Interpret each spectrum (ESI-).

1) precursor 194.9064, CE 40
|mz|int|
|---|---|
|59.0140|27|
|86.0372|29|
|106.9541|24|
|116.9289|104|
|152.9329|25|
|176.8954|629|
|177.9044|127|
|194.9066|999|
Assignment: Reads as inorganic or metal-containing ion. RT 2.5 min.

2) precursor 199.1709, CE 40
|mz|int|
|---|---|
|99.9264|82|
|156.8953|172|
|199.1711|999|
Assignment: The ion is C12H23O2-. A better scan would help confirm this. RT 2.5 min.

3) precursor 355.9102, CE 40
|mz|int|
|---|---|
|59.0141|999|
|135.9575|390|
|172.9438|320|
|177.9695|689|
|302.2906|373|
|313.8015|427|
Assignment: Reads as inorganic or metal-containing ion. A better scan would help confirm this. RT 2.5 min.

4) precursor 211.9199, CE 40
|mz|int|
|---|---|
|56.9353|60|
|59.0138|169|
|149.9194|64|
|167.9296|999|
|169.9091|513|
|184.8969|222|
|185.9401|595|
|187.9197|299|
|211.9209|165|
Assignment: Reads as inorganic or metal-containing ion. RT 2.6 min.

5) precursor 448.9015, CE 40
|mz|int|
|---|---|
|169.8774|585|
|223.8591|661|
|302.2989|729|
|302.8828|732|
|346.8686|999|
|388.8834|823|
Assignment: Reads as inorganic or metal-containing ion. RT 2.5 min.

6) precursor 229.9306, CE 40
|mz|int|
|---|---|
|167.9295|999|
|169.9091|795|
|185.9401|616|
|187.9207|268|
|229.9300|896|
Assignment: Reads as inorganic or metal-containing ion. RT 2.6 min.

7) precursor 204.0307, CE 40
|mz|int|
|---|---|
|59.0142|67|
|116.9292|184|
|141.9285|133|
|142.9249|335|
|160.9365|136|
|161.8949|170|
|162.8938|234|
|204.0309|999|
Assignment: Reads as inorganic or metal-containing ion. RT 2.6 min.

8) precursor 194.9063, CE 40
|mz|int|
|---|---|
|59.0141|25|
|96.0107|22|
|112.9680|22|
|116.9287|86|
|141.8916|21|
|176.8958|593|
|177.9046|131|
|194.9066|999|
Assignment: Reads as inorganic or metal-containing ion. RT 2.6 min.

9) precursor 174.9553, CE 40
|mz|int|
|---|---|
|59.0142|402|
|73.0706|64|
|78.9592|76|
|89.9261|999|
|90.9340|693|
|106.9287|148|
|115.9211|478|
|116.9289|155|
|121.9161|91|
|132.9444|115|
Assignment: Reads as inorganic or metal-containing ion. RT 2.5 min.

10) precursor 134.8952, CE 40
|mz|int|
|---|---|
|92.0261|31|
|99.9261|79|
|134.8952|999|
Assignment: Reads as inorganic or metal-containing ion. A better scan would help confirm this. RT 2.6 min.

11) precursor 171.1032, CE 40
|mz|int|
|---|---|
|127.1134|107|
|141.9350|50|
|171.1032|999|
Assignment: The ion is C9H15O3-. A better scan would help confirm this. RT 2.6 min.
Fragment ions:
  171.1032 C9H15O3- (precursor)
  127.1134 C8H15O- (CO2 lost)

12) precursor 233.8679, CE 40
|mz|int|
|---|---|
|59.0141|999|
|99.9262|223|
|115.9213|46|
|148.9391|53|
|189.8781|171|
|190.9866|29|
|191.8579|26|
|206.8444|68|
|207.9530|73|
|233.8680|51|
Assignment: Reads as inorganic or metal-containing ion. RT 2.5 min.

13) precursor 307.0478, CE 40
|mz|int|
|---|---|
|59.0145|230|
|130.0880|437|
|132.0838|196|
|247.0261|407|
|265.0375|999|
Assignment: Neutral losses: C2H2O to 265.0375, C2H4O2 to 247.0261. Formula: undetermined. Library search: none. RT 2.4 min.

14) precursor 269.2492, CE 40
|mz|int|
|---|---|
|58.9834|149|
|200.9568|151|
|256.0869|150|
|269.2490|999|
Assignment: Best ion formula, uncertain: C17H33O2-. RT 2.6 min.

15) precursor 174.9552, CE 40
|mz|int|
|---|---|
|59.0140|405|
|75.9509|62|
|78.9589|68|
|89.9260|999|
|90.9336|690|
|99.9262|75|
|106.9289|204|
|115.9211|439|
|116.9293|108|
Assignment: Reads as inorganic or metal-containing ion. RT 2.6 min.

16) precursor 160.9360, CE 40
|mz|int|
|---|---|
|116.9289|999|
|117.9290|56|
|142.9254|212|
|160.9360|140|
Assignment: Reads as inorganic or metal-containing ion. RT 2.6 min.

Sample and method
Organism or sample type: Mus musculus
MS platform: Thermo Q Exactive HF hybrid Orbitrap
Study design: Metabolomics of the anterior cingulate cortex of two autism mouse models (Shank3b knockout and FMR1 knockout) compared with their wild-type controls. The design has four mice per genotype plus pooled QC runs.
Genotype: wild type
Strain: C57 (wild-type control for Shank3b)
Material: anterior cingulate cortex
Run details: chromatography: Reversed phase; Thermo Hypersil GOLD aQ (100 x 2.1mm,1.9um); treatment: WT
Study: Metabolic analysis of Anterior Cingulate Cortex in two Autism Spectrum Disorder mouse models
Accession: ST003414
